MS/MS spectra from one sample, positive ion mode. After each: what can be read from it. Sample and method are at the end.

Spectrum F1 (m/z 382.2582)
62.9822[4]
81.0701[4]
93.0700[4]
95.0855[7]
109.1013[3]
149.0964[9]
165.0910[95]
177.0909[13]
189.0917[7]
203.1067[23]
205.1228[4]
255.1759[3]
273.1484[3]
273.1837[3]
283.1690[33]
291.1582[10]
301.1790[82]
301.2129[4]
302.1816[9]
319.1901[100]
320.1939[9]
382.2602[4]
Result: C21H36NO5+; most likely C21H32O5 as [M+NH4]+. No structure assigned. Estimated probability 0.71. Eluted at 295 s.
Peaks:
- 95.0855 C7H11+
- 149.0964 C10H13O+
- 165.0910 C10H13O2+
- 177.0909 C11H13O2+
- 189.0917 C12H13O2+
- 203.1067 C13H15O2+
- 283.1690 C19H23O2+ (C2H13NO3 lost)
- 301.1790 C19H25O3+ (C2H11NO2 lost)
- 319.1901 C19H27O4+ (C2H9NO lost)
- 382.2602 C21H36NO5+ (precursor)

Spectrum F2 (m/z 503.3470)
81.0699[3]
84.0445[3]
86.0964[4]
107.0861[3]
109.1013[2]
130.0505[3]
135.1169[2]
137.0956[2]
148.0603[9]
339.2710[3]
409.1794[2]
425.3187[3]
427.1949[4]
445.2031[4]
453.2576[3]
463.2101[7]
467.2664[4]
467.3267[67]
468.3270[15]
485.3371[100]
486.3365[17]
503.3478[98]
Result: Mass differences fit H2O to 485.3371, 2 H2O to 467.3267. Candidate ion formulas, none certain: C29H47N2O5+, score 0.82. Under C29H47N2O5+: peaks explained: 485.3371 C29H45N2O4+, 467.3267 C29H43N2O3+, 148.0603 C5H10NO4+. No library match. Eluted at 295 s.

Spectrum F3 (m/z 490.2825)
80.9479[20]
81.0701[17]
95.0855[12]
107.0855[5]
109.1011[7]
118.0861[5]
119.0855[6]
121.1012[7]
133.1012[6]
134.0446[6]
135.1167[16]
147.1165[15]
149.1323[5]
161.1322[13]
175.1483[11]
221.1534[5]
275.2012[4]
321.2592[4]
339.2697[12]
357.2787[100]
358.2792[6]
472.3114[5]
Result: Ion formula C24H44NO7S+; adduct and structure open. Eluted at 296 s.

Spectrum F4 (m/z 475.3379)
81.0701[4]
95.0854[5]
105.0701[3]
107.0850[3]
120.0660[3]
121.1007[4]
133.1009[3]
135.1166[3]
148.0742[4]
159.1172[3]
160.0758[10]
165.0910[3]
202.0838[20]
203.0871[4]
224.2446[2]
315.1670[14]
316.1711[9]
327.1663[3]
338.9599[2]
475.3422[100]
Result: Tentative composition C27H48NaO5+. Another ion of the same compound would help confirm this. Eluted at 299 s.

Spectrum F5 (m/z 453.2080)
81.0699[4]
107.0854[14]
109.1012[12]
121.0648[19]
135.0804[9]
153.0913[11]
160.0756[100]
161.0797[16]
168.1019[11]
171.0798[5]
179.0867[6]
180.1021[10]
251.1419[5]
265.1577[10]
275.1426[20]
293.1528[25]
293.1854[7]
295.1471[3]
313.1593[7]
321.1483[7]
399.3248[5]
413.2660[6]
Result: C24H31F2O6+; most likely C24H30F2O6 as [M+H]+. No structure assigned. Some main peaks are unassigned, so the spectrum may be mixed. Eluted at 301 s.

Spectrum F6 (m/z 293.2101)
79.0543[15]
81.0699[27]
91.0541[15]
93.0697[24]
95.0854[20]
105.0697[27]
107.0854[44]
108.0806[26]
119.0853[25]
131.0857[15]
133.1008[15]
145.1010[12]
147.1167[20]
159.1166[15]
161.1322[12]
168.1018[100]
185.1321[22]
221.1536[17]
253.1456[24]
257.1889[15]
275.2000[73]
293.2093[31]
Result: Ion formula C18H29O3+; adduct and structure open. Estimated probability 0.99. Eluted at 302 s.
Peaks:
- 79.0543 C6H7+
- 81.0699 C6H9+
- 91.0541 C7H7+
- 93.0697 C7H9+
- 95.0854 C7H11+
- 105.0697 C8H9+
- 107.0854 C8H11+
- 119.0853 C9H11+
- 131.0857 C10H11+
- 133.1008 C10H13+
- 145.1010 C11H13+
- 147.1167 C11H15+
- 159.1166 C12H15+
- 161.1322 C12H17+
- 221.1536 C14H21O2+ (C4H8O lost)
- 257.1889 C18H25O+ (2 H2O lost)
- 275.2000 C18H27O2+ (H2O lost)
- 293.2093 C18H29O3+ (precursor)

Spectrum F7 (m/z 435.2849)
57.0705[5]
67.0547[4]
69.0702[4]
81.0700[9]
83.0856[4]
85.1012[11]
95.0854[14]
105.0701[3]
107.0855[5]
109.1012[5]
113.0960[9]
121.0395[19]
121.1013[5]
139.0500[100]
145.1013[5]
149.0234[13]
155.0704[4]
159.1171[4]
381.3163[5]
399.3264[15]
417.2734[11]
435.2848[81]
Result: Tentative composition C27H40NaO3+. Another ion of the same compound would help confirm this. Some main peaks are unassigned, so the spectrum may be mixed. Eluted at 302 s.

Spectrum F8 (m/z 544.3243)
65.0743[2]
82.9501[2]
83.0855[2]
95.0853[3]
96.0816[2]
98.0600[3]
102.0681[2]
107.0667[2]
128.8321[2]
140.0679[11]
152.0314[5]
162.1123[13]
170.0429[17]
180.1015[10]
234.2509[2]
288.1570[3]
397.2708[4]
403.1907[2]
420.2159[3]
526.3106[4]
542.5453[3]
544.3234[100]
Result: Tentative composition C29H47NNaO7+. Estimated probability 0.81. Eluted at 302 s.
Peaks:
- 83.0855 C6H11+
- 95.0853 C7H11+
- 96.0816 C6H10N+
- 98.0600 C5H8NO+
- 140.0679 C5H11NNaO2+
- 152.0314 C5H7NNaO3+
- 162.1123 C7H16NO3+
- 170.0429 C5H9NNaO4+
- 180.1015 C10H14NO2+
- 288.1570 C15H23NNaO3+
- 397.2708 C24H38NaO3+
- 420.2159 C23H32O7+•
- 544.3234 C29H47NNaO7+ (precursor)

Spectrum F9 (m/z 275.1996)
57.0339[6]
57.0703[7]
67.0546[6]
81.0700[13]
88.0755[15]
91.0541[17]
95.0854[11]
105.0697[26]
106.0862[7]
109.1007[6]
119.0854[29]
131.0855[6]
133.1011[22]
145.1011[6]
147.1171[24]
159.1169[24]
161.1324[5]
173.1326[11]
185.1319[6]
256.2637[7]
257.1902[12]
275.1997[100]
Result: Mass differences fit H2O to 257.1902. Fragments with one fitting formula: 173.1326 C13H17+, 161.1324 C12H17+, 159.1169 C12H15+, 147.1171 C11H15+, 145.1011 C11H13+, 133.1011 C10H13+, 131.0855 C10H11+, 119.0854 C9H11+, 109.1007 C8H13+, 105.0697 C8H9+, 95.0854 C7H11+, 91.0541 C7H7+, 81.0700 C6H9+, 67.0546 C5H7+, 57.0703 C4H9+, 57.0339 C3H5O+. No formula scored well. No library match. Eluted at 302 s.

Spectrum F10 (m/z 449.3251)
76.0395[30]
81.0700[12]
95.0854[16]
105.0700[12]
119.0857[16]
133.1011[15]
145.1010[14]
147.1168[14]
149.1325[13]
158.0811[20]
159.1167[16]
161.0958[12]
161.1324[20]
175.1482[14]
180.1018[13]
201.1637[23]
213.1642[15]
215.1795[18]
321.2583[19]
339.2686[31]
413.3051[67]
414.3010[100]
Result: Ion formula C27H45O5+; adduct and structure open. Class: Steroids and steroid derivatives. Estimated probability 1.00. Eluted at 302 s.
Peaks:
- 81.0700 C6H9+
- 95.0854 C7H11+
- 105.0700 C8H9+
- 119.0857 C9H11+
- 133.1011 C10H13+
- 145.1010 C11H13+
- 147.1168 C11H15+
- 149.1325 C11H17+
- 159.1167 C12H15+
- 161.0958 C11H13O+
- 161.1324 C12H17+
- 175.1482 C13H19+
- 201.1637 C15H21+
- 213.1642 C16H21+
- 215.1795 C16H23+
- 321.2583 C24H33+
- 339.2686 C24H35O+
- 413.3051 C27H41O3+ (2 H2O lost)

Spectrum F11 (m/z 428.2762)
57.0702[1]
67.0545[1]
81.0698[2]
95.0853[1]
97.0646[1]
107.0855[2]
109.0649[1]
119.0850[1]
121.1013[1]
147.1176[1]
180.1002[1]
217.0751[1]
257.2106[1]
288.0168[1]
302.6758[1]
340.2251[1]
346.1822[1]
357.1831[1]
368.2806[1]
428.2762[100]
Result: Tentative composition C24H39NNaO4+. Estimated probability 0.58. Eluted at 305 s.
Peaks:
- 57.0702 C4H9+
- 67.0545 C5H7+
- 81.0698 C6H9+
- 95.0853 C7H11+
- 97.0646 C6H9O+
- 107.0855 C8H11+
- 109.0649 C7H9O+
- 119.0850 C9H11+
- 121.1013 C9H13+
- 147.1176 C11H15+
- 180.1002 C8H15NNaO2+
- 257.2106 C15H29O3+
- 340.2251 C20H31NNaO2+ (C4H8O2 lost)
- 368.2806 C21H38NO4+ (C3HNa lost)
- 428.2762 C24H39NNaO4+ (precursor)

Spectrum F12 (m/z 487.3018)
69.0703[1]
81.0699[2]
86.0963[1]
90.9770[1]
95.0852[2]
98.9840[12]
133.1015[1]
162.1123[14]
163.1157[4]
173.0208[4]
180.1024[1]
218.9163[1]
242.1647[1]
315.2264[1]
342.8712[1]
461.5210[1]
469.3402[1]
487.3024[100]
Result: C27H44NaO6+; most likely C27H44O6 as [M+Na]+. No structure assigned. A better scan would help confirm this. Estimated probability 0.85. Eluted at 306 s.
Peaks:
- 69.0703 C5H9+
- 81.0699 C6H9+
- 95.0852 C7H11+
- 133.1015 C10H13+
- 173.0208 C8H6NaO3+
- 487.3024 C27H44NaO6+ (precursor)

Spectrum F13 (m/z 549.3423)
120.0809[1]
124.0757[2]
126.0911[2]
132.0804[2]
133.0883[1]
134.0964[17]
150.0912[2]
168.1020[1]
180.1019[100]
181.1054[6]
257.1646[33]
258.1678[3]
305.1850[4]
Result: Fragments with one fitting formula: 134.0964 C9H12N+. Candidate ion formulas, none certain: C32H45N4O4+, score 0.12. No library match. Eluted at 307 s.

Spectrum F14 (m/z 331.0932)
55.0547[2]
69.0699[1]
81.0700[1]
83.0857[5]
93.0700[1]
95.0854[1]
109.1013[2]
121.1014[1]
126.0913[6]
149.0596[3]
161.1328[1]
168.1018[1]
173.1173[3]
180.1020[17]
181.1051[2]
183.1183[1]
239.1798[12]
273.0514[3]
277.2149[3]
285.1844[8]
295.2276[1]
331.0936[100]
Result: Ion formula C19H16NaO4+; adduct and structure open. Another ion of the same compound would help confirm this. Eluted at 308 s.

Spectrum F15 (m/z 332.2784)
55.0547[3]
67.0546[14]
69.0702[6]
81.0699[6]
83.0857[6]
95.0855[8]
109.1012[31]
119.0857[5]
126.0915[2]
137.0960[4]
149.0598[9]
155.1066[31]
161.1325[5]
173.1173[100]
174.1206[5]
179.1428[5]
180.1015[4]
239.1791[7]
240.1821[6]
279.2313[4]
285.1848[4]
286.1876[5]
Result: C18H38NO4+; most likely C18H34O4 as [M+NH4]+. No structure assigned. Class: Fatty Acyls. Estimated probability 0.85. Eluted at 308 s.
Peaks:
- 67.0546 C5H7+
- 69.0702 C5H9+
- 81.0699 C6H9+
- 83.0857 C6H11+
- 95.0855 C7H11+
- 109.1012 C8H13+
- 119.0857 C9H11+
- 155.1066 C9H15O2+
- 161.1325 C12H17+
- 173.1173 C9H17O3+
- 179.1428 C12H19O+

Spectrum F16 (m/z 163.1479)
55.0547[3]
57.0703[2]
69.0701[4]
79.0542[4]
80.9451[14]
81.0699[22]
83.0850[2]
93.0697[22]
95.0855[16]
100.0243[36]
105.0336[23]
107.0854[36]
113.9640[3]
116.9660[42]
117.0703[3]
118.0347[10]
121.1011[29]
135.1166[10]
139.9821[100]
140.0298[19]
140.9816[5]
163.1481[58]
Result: Ion formula C12H19+; adduct and structure open. Some main peaks are unassigned, so the spectrum may be mixed. Eluted at 312 s.

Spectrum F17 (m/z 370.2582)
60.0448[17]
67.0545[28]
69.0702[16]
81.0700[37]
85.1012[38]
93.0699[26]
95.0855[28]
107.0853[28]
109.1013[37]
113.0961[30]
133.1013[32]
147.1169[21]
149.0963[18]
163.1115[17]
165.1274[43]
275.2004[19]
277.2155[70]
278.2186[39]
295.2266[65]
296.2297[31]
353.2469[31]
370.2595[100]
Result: Tentative composition C20H36NO5+. Estimated probability 0.87. Eluted at 313 s.
Peaks:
- 60.0448 C2H6NO+
- 67.0545 C5H7+
- 69.0702 C5H9+
- 81.0700 C6H9+
- 85.1012 C6H13+
- 93.0699 C7H9+
- 95.0855 C7H11+
- 107.0853 C8H11+
- 109.1013 C8H13+
- 113.0961 C7H13O+
- 133.1013 C10H13+
- 147.1169 C11H15+
- 149.0963 C10H13O+
- 163.1115 C11H15O+
- 165.1274 C11H17O+
- 275.2004 C18H27O2+ (C2H9NO3 lost)
- 277.2155 C18H29O2+ (C2H7NO3 lost)
- 295.2266 C18H31O3+ (C2H5NO2 lost)
- 370.2595 C20H36NO5+ (precursor)

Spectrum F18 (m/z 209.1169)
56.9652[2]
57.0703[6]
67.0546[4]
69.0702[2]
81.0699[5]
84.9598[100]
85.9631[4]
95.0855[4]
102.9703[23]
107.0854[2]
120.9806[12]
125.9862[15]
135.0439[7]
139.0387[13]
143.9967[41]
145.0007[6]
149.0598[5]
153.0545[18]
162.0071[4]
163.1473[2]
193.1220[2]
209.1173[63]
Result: Tentative composition C12H17O3+. The call may need more than this one scan. Some main peaks are unassigned, so the spectrum may be mixed. Eluted at 314 s.

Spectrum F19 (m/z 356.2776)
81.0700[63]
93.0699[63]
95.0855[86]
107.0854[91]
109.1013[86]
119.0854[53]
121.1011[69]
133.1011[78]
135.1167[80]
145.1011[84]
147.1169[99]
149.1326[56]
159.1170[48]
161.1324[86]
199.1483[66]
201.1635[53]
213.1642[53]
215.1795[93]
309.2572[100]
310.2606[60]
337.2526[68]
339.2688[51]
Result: Fragments with one fitting formula: 149.1326 C11H17+, 147.1169 C11H15+, 145.1011 C11H13+, 135.1167 C10H15+, 133.1011 C10H13+, 121.1011 C9H13+, 119.0854 C9H11+, 109.1013 C8H13+, 107.0854 C8H11+, 95.0855 C7H11+, 93.0699 C7H9+, 81.0700 C6H9+. No formula scored well. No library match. Eluted at 314 s.

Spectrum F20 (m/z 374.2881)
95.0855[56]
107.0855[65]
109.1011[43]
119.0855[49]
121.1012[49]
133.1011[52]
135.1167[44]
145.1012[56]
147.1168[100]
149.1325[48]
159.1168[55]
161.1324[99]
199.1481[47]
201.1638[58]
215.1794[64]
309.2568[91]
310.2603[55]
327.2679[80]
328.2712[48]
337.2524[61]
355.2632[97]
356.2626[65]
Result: Fragments with one fitting formula: 161.1324 C12H17+, 159.1168 C12H15+, 149.1325 C11H17+, 147.1168 C11H15+, 145.1012 C11H13+, 135.1167 C10H15+, 133.1011 C10H13+, 121.1012 C9H13+, 119.0855 C9H11+, 109.1011 C8H13+, 107.0855 C8H11+, 95.0855 C7H11+. No formula scored well. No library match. Eluted at 314 s.

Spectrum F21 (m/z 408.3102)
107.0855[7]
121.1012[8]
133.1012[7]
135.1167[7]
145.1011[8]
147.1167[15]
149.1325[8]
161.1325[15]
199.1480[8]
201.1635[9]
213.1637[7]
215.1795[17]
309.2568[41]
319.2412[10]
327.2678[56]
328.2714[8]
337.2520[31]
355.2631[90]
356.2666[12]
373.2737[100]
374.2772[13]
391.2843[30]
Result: Tentatively 12-Ketolithocholic acid, CC(CCC(=O)O)C1CCC2C3CCC4CC(O)CCC4(C)C3CC(=O)C12C (C24H38O4, [M+NH4]+). Class: Steroids and steroid derivatives. Estimated probability 0.57. Eluted at 315 s.
Peaks:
- 107.0855 C8H11+
- 121.1012 C9H13+
- 133.1012 C10H13+
- 135.1167 C10H15+
- 145.1011 C11H13+
- 147.1167 C11H15+
- 149.1325 C11H17+
- 161.1325 C12H17+
- 199.1480 C15H19+
- 201.1635 C15H21+
- 213.1637 C16H21+
- 215.1795 C16H23+
- 309.2568 C23H33+ (CH9NO4 lost)
- 319.2412 C24H31+ (H11NO4 lost)
- 327.2678 C23H35O+ (CH7NO3 lost)
- 337.2520 C24H33O+ (H9NO3 lost)
- 355.2631 C24H35O2+ (2 H2O + NH3 lost)
- 373.2737 C24H37O3+ (H2O + NH3 lost)
- 391.2843 C24H39O4+ (NH3 lost)
Possible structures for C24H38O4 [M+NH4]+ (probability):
- 0.57 12-Ketolithocholic acid, CC(CCC(=O)O)C1CCC2C3CCC4CC(O)CCC4(C)C3CC(=O)C12C
- 0.07 7beta-Hydroxy-12-oxo-5beta-cholan-24-oic Acid, CC(CCC(=O)O)C1CCC2C3C(O)CC4CCCCC4(C)C3CC(=O)C12C
- 0.06 3a,7k-chenodeoxy-cholic-acid, CC(CCC(=O)O)C1CCC2C3C(=O)CC4CC(O)CCC4(C)C3CCC12C
- 0.30 not listed

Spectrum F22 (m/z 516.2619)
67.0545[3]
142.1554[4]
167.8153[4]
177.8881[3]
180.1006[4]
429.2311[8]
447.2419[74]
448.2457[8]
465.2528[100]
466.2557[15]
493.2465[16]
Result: Candidate ion formulas, none certain: C25H42NO8S+, score 0.25. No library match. Eluted at 317 s.

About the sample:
Organism: Homo sapiens
Acquired on: Q Exactive
Study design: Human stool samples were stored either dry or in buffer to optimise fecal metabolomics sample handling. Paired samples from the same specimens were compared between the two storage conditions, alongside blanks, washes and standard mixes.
Sample metadata: treatment: stored in buffer; method: C18 RP UHPLC positive, Q Exactive; material: stool
Dataset: Neurogerm Core buffer-stored samples.
Tags: GNPS, Metabolomics, Stool, Feces, Buffered, Optimization
